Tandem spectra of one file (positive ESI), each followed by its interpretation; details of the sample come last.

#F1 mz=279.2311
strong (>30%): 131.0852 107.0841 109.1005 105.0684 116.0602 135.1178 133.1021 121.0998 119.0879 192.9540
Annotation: Best ion formula, uncertain: C18H31O2+. Estimated probability 0.86. Eluted at 15.5 min.
Assigned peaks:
- 133.1021 C10H13+
- 131.0852 C10H11+
- 121.0998 C9H13+
- 109.1005 C8H13+
- 107.0841 C8H11+
- 105.0684 C8H9+

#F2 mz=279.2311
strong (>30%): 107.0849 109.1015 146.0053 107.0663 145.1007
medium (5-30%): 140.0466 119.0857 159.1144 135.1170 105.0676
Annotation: Best ion formula, uncertain: C18H31O2+. Estimated probability 0.86. Eluted at 15.7 min.
Assigned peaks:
- 145.1007 C11H13+
- 135.1170 C10H15+
- 119.0857 C9H11+
- 109.1015 C8H13+
- 107.0849 C8H11+

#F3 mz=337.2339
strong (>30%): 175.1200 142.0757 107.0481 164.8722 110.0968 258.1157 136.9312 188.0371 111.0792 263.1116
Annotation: Best ion formula, uncertain: C18H34NaO4+. This ion alone may not settle the call. Some main peaks are unassigned, so the spectrum may be mixed. Eluted at 15.8 min.

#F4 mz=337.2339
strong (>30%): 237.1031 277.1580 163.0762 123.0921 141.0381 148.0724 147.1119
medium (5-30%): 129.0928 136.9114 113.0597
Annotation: Fragments with one fitting formula: 123.0921 C7H11N2+. No confident formula. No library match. Eluted at 15.9 min.

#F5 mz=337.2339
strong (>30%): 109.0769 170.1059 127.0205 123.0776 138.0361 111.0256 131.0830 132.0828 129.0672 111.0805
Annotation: Best ion formula, uncertain: C18H34NaO4+. This ion alone may not settle the call. Some main peaks are unassigned, so the spectrum may be mixed. Eluted at 16.0 min.

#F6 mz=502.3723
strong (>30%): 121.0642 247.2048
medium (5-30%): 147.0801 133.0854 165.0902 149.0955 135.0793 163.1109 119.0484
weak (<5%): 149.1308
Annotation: Tentatively CCCCCCCCCc1ccc(OCCOCCOCCOCCOCCOCCO)cc1 (C27H48O7, [M+NH4]+). Likely class: Phenol ethers. Estimated probability 0.64. Eluted at 18.2 min.
Candidates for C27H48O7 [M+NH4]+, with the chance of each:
- 0.64 CCCCCCCCCc1ccc(OCCOCCOCCOCCOCCOCCO)cc1
- 0.36 other
Assigned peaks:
- 247.2048 C17H27O+
- 165.0902 C10H13O2+
- 163.1109 C11H15O+
- 149.1308 C11H17+
- 149.0955 C10H13O+
- 147.0801 C10H11O+
- 135.0793 C9H11O+
- 121.0642 C8H9O+
- 119.0484 C8H7O+

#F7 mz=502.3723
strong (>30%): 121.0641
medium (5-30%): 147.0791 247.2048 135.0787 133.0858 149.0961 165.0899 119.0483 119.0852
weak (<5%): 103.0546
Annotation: Tentatively CCCCCCCCCc1ccc(OCCOCCOCCOCCOCCOCCO)cc1 (C27H48O7, [M+NH4]+). Likely class: Phenol ethers. Estimated probability 0.64. Eluted at 18.4 min.
Candidates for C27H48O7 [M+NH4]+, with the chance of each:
- 0.64 CCCCCCCCCc1ccc(OCCOCCOCCOCCOCCOCCO)cc1
- 0.36 other
Assigned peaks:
- 247.2048 C17H27O+
- 165.0899 C10H13O2+
- 149.0961 C10H13O+
- 147.0791 C10H11O+
- 135.0787 C9H11O+
- 121.0641 C8H9O+
- 119.0852 C9H11+
- 119.0483 C8H7O+
- 103.0546 C8H7+

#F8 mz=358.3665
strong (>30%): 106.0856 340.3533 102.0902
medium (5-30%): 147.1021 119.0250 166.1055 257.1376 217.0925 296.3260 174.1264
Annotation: Best ion formula, uncertain: C22H48NO2+. Estimated probability 0.68. Eluted at 18.7 min.
Candidates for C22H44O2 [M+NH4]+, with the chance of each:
- 0.26 behenic-acid, CCCCCCCCCCCCCCCCCCCCCC(=O)O
- 0.74 other
Assigned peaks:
- 340.3533 C22H46NO+
- 106.0856 C4H12NO2+
- 102.0902 C5H12NO+

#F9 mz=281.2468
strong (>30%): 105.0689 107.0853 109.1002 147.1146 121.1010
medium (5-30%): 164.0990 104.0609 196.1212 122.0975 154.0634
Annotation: Ion C18H33O2+, likely [M+H]+ of C18H32O2; structure open. This scan alone may not settle the call. Estimated probability 0.75. Eluted at 18.8 min.
Assigned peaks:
- 121.1010 C9H13+
- 109.1002 C8H13+
- 107.0853 C8H11+
- 105.0689 C8H9+

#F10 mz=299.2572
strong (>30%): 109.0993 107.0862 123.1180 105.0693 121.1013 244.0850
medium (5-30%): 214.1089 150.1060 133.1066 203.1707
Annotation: Ion C18H35O3+, likely [M+H]+ of C18H34O3; structure open. Estimated probability 0.83. Eluted at 18.9 min.
Assigned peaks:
- 121.1013 C9H13+
- 109.0993 C8H13+
- 107.0862 C8H11+
- 105.0693 C8H9+

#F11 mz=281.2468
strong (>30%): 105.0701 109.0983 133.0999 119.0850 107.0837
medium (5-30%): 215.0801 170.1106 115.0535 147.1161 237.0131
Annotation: The ion is C18H33O2+. This scan alone may not settle the call. Estimated probability 0.92. Eluted at 19.0 min.
Assigned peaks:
- 147.1161 C11H15+
- 133.0999 C10H13+
- 119.0850 C9H11+
- 105.0701 C8H9+

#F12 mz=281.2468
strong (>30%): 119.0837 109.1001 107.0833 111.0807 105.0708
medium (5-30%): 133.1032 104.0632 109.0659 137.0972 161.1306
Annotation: The ion is C18H33O2+. This scan alone may not settle the call. Estimated probability 0.93. Eluted at 19.1 min.
Assigned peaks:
- 119.0837 C9H11+
- 111.0807 C7H11O+
- 109.1001 C8H13+
- 105.0708 C8H9+

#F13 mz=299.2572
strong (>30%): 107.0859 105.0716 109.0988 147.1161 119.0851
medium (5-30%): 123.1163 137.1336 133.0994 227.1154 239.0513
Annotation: Ion C18H35O3+, likely [M+H]+ of C18H34O3; structure open. Estimated probability 0.74. Eluted at 19.2 min.
Assigned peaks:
- 147.1161 C11H15+
- 133.0994 C10H13+
- 123.1163 C9H15+
- 119.0851 C9H11+
- 107.0859 C8H11+

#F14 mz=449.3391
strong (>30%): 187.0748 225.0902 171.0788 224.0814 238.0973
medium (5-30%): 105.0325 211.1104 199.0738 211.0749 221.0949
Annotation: Ion C31H45O2+, likely [M+H]+ of C31H44O2; structure open. Likely class: Prenol lipids. Estimated probability 0.75. Eluted at 20.5 min.
Candidates, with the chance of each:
- 0.09 Phytonadione epoxide, (E,2S,3R)-, CC(=CCC12OC1(C)C(=O)c1ccccc1C2=O)CCCC(C)CCCC(C)CCCC(C)C as [M+H-H2O]+
- 0.06 CC(C=CCC(C)CCCC(C)CCCC(C)C)=CC=C1C(=O)c2ccccc2C(=O)C1C as [M+H]+ (in silico)
- 0.03 C#CC(C)(CCCC(C)CCCC(C)CCCC(C)C)C1=C(C)C(=O)c2ccccc2C1=O as [M+H]+
- 0.82 other
Assigned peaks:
- 225.0902 C15H13O2+
- 221.0949 C16H13O+
- 211.1104 C15H15O+
- 211.0749 C14H11O2+
- 199.0738 C13H11O2+
- 187.0748 C12H11O2+
- 171.0788 C12H11O+
- 105.0325 C7H5O+

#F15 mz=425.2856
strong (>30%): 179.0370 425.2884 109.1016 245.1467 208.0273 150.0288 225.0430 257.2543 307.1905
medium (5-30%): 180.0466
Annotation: Fragments with one fitting formula: 109.1016 C8H13+. No confident formula. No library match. Eluted at 20.6 min.

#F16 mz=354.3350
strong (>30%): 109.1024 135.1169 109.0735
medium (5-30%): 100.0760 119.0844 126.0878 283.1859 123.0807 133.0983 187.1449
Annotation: Best ion formula, uncertain: C22H44NO2+. Eluted at 20.9 min.

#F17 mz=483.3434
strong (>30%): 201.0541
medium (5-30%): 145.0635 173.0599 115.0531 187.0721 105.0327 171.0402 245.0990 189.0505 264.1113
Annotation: Best ion formula, uncertain: C31H47O4+. This scan alone may not settle the call. Estimated probability 0.80. Eluted at 22.2 min.
Assigned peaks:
- 201.0541 C12H9O3+
- 173.0599 C11H9O2+
- 145.0635 C10H9O+
- 115.0531 C9H7+
- 105.0327 C7H5O+

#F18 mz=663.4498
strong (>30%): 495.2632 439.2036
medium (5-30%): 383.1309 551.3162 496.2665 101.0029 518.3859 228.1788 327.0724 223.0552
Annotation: Likely Tris(2,4-di-tert-butylphenyl)phosphate, CC(C)(C)c1ccc(OP(=O)(Oc2ccc(C(C)(C)C)cc2C(C)(C)C)Oc2ccc(C(C)(C)C)cc2C(C)(C)C)c(C(C)(C)C)c1 (C42H63O4P, [M+H]+). Likely class: Organic phosphoric acids and derivatives. This scan alone may not settle the call. Estimated probability 0.79. Eluted at 22.2 min.
Candidates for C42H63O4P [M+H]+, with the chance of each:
- 0.79 Tris(2,4-di-tert-butylphenyl)phosphate, CC(C)(C)c1ccc(OP(=O)(Oc2ccc(C(C)(C)C)cc2C(C)(C)C)Oc2ccc(C(C)(C)C)cc2C(C)(C)C)c(C(C)(C)C)c1
- 0.03 tris(3,5-ditert-butylphenyl) phosphate, CC(C)(C)c1cc(OP(=O)(Oc2cc(C(C)(C)C)cc(C(C)(C)C)c2)Oc2cc(C(C)(C)C)cc(C(C)(C)C)c2)cc(C(C)(C)C)c1
- 0.18 other
Assigned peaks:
- 495.2632 C30H40O4P+
- 439.2036 C26H32O4P+

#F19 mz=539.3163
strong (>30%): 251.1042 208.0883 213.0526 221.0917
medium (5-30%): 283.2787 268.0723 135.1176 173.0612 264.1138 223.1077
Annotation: Fragments with one fitting formula: 135.1176 C10H15+. No confident formula. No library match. Eluted at 24.1 min.

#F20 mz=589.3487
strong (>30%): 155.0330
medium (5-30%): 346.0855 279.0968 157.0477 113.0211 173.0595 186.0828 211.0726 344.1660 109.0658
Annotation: Fragments with one fitting formula: 109.0658 C7H9O+. No confident formula. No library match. Eluted at 24.6 min.

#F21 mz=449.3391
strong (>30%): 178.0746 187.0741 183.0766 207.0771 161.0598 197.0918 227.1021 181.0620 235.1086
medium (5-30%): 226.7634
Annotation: Tentative formulas, best first: C24H50O5P+ (73% of fragment height). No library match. Eluted at 24.6 min.

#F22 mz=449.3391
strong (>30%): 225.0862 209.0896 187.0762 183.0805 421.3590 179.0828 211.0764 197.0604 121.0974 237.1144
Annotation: Best ion formula, uncertain: C31H45O2+. This scan alone may not settle the call. Some main peaks are unassigned, so the spectrum may be mixed. Eluted at 24.8 min.

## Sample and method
Species named by the depositors: Environmental
MS platform: Agilent 6545 LC/Q-TOF
Treatment: Nabumetone
Medium: GAM medium
Study: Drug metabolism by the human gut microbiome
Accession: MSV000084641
